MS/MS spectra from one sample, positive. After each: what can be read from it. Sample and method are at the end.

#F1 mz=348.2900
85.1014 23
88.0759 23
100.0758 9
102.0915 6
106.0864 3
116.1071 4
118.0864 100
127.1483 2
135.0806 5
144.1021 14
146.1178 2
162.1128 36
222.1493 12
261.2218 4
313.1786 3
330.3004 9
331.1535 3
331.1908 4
The ion is C22H38NO2+. This scan alone may not settle the call. tR 9.4 min.
Peak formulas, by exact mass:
  261.2218 C18H29O+
  222.1493 C13H20NO2+
  144.1021 C7H14NO2+
  135.0806 C9H11O+
  118.0864 C5H12NO2+
  102.0915 C5H12NO+
  100.0758 C5H10NO+
  88.0759 C4H10NO+
  85.1014 C6H13+

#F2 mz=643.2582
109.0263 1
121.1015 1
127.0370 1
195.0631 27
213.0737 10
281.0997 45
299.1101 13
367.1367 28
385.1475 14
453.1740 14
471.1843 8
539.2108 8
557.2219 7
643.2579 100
Likely CC(O)CC(=O)OC(C)CC(=O)OC(C)CC(=O)OC(C)CC(=O)OC(C)CC(=O)OC(C)CC(=O)OC(C)CC(=O)O (C28H44O15, [M+Na]+). tR 8.8 min.
Possible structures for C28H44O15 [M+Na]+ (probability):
  CC(O)CC(=O)OC(C)CC(=O)OC(C)CC(=O)OC(C)CC(=O)OC(C)CC(=O)OC(C)CC(=O)OC(C)CC(=O)O (80%)
  not listed (20%)
Peak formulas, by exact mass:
  643.2579 precursor
  557.2219 C24H38NaO13+
  539.2108 C24H36NaO12+
  471.1843 C20H32NaO11+
  453.1740 C20H30NaO10+
  385.1475 C16H26NaO9+
  367.1367 C16H24NaO8+
  299.1101 C12H20NaO7+
  281.0997 C12H18NaO6+
  213.0737 C8H14NaO5+
  195.0631 C8H12NaO4+

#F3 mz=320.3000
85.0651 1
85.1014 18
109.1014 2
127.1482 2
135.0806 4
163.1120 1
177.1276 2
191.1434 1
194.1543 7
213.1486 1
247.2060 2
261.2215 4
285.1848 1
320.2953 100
By mass alone: 109.1014 C8H13+, 85.1014 C6H13+, 85.0651 C5H9O+. tR 9.5 min.

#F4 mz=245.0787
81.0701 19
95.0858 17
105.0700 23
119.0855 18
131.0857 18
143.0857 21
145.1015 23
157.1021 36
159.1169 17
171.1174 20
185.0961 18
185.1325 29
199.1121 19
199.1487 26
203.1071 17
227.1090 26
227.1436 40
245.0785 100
Ion formula probably C12H14NaO4+. tR 8.9 min.
Peak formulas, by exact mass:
  245.0785 precursor
  143.0857 C11H11+
  131.0857 C10H11+
  119.0855 C9H11+
  105.0700 C8H9+
  95.0858 C7H11+
  81.0701 C6H9+

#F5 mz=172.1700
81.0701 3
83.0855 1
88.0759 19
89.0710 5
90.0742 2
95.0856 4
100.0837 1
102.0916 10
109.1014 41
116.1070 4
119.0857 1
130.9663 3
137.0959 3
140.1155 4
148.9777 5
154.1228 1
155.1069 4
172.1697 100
C10H22NO+; most likely C10H21NO as [M+H]+. No structure assigned. This scan alone may not settle the call. tR 9.1 min.
Peak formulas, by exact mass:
  172.1697 precursor
  116.1070 C6H14NO+
  109.1014 C8H13+
  102.0916 C5H12NO+
  95.0856 C7H11+
  88.0759 C4H10NO+
  81.0701 C6H9+

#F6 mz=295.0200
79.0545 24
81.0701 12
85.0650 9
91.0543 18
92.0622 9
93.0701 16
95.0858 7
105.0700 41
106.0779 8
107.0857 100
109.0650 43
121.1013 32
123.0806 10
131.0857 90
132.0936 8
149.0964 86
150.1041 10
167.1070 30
By mass alone: 109.0650 C7H9O+, 93.0701 C7H9+, 91.0543 C7H7+, 85.0650 C5H9O+, 81.0701 C6H9+, 79.0545 C6H7+. tR 9.1 min.

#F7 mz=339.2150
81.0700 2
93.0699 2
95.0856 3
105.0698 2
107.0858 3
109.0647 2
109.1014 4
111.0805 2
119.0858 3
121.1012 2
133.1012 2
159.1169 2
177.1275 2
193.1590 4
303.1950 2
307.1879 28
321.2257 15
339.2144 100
C17H32NaO5+; most likely C17H32O5 as [M+Na]+. No structure assigned. This ion alone may not settle the call. tR 8.8 min.
Peak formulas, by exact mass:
  339.2144 precursor
  307.1879 C16H28NaO4+
  193.1590 C13H21O+
  177.1275 C12H17O+
  159.1169 C12H15+
  133.1012 C10H13+
  121.1012 C9H13+
  119.0858 C9H11+
  111.0805 C7H11O+
  109.1014 C8H13+
  109.0647 C7H9O+
  107.0858 C8H11+
  105.0698 C8H9+
  95.0856 C7H11+
  93.0699 C7H9+
  81.0700 C6H9+

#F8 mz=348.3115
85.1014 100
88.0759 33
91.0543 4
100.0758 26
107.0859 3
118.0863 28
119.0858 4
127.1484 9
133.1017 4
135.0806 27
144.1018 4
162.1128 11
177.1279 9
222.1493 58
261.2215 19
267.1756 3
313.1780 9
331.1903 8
C19H42NO4+; most likely C19H41NO4 as [M+H]+. No structure assigned. tR 9.4 min.
Possible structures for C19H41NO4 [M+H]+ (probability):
  1-[bis(2-hydroxyethyl)amino]-3-dodecoxypropan-2-ol, CCCCCCCCCCCCOCC(O)CN(CCO)CCO (27%)
  not listed (73%)
Peak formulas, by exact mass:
  177.1279 C12H17O+
  162.1128 C7H16NO3+
  144.1018 C7H14NO2+
  135.0806 C9H11O+
  127.1484 C9H19+
  118.0863 C5H12NO2+
  100.0758 C5H10NO+
  91.0543 C7H7+
  88.0759 C4H10NO+
  85.1014 C6H13+

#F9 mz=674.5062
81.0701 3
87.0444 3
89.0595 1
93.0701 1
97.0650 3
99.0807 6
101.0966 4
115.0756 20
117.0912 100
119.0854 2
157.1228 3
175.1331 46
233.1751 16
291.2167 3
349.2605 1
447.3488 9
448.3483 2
Likely PPG (11), CC(O)COC(C)COC(C)COC(C)COC(C)COC(C)COC(C)COC(C)COC(C)COC(C)COC(C)CO (C33H68O12, [M+NH4]+). tR 9.6 min.
Possible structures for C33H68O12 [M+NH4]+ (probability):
  PPG (11), CC(O)COC(C)COC(C)COC(C)COC(C)COC(C)COC(C)COC(C)COC(C)COC(C)COC(C)CO (71%)
  not listed (29%)
Peak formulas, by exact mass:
  233.1751 C12H25O4+
  175.1331 C9H19O3+
  117.0912 C6H13O2+
  115.0756 C6H11O2+
  101.0966 C6H13O+
  99.0807 C6H11O+

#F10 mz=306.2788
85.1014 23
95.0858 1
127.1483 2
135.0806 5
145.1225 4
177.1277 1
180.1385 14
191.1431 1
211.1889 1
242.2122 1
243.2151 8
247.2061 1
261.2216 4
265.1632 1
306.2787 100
C20H36NO+; most likely C20H35NO as [M+H]+. No structure assigned. tR 9.3 min.
Peak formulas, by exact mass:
  306.2787 precursor
  261.2216 C18H29O+
  191.1431 C13H19O+
  180.1385 C11H18NO+
  177.1277 C12H17O+
  135.0806 C9H11O+
  127.1483 C9H19+
  85.1014 C6H13+

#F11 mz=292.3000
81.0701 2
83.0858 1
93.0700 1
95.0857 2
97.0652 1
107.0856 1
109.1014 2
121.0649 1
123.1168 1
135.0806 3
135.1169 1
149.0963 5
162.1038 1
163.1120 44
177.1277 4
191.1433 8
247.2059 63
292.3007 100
Not annotated. tR 9.2 min.

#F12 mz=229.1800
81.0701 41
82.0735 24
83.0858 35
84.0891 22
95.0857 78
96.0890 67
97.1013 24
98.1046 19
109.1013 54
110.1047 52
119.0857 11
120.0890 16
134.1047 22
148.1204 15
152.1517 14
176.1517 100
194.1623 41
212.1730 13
C13H25O3+; most likely C13H24O3 as [M+H]+. No structure assigned. Some main peaks are unassigned, so the spectrum may be mixed. tR 9.4 min.

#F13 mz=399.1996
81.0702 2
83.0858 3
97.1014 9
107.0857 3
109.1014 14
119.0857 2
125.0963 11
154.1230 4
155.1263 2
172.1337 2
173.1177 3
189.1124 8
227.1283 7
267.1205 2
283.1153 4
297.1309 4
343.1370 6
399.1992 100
Ion formula probably C18H32NaO8+. tR 9.4 min.
Peak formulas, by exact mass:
  399.1992 precursor
  343.1370 C14H24NaO8+
  297.1309 C13H22NaO6+
  283.1153 C12H20NaO6+
  267.1205 C12H20NaO5+
  227.1283 C12H19O4+
  189.1124 C9H17O4+
  173.1177 C9H17O3+
  125.0963 C8H13O+
  119.0857 C9H11+
  109.1014 C8H13+
  107.0857 C8H11+
  97.1014 C7H13+
  83.0858 C6H11+
  81.0702 C6H9+

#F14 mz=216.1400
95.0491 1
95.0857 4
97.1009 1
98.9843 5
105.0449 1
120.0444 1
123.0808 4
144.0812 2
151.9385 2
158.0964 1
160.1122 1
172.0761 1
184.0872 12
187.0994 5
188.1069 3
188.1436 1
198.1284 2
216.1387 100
C14H18NO+; most likely C14H17NO as [M+H]+. No structure assigned. tR 9.3 min.
Peak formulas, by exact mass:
  216.1387 precursor
  198.1284 C14H16N+
  188.1436 C13H18N+
  188.1069 C12H14NO+
  187.0994 C12H13NO+•
  172.0761 C11H10NO+
  160.1122 C11H14N+
  158.0964 C11H12N+
  144.0812 C10H10N+
  123.0808 C8H11O+
  120.0444 C7H6NO+
  97.1009 C7H13+
  95.0857 C7H11+
  95.0491 C6H7O+

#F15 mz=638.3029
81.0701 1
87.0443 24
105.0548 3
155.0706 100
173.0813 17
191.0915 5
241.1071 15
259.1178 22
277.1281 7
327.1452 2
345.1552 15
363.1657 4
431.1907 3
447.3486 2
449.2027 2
Likely CC(O)CC(=O)OC(C)CC(=O)OC(C)CC(=O)OC(C)CC(=O)OC(C)CC(=O)OC(C)CC(=O)OC(C)CC(=O)O (C28H44O15, [M+NH4]+). tR 8.8 min.
Possible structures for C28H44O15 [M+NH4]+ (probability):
  CC(O)CC(=O)OC(C)CC(=O)OC(C)CC(=O)OC(C)CC(=O)OC(C)CC(=O)OC(C)CC(=O)OC(C)CC(=O)O (75%)
  not listed (25%)
Peak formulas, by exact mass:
  345.1552 C16H25O8+
  277.1281 C12H21O7+
  259.1178 C12H19O6+
  241.1071 C12H17O5+
  191.0915 C8H15O5+
  173.0813 C8H13O4+
  155.0706 C8H11O3+
  87.0443 C4H7O2+

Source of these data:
Source given for the study: environmental samples
Instrument: Q Exactive
Preparation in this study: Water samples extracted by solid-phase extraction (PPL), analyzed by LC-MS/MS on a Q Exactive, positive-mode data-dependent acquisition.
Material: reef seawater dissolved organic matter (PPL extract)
Setting: coral reef, Moorea
Extract: solid-phase extraction (PPL)
Title: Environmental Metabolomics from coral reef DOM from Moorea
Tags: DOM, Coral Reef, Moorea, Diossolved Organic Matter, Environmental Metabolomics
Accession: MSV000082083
